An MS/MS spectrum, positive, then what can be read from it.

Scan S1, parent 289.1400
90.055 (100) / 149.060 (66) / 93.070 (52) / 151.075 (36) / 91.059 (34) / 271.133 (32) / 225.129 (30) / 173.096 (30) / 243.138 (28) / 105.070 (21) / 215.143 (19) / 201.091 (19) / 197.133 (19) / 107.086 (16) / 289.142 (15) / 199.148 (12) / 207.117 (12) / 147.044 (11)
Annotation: Best ion formula, uncertain: C12H21N2O6+. Confidence 0.56. It comes off at 8.0 min.
Fragment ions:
- 90.055 C3H8NO2+
- 93.070 C7H9+
- 105.070 C8H9+
- 107.086 C8H11+
- 147.044 C9H7O2+
- 149.060 C9H9O2+
- 151.075 C9H11O2+
- 289.142 precursor

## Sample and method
Source given for the study: environmental samples
MS platform: Q Exactive
Setting: coral reef, Moorea
Material: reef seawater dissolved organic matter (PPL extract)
Extract: solid-phase extraction (PPL)
Project: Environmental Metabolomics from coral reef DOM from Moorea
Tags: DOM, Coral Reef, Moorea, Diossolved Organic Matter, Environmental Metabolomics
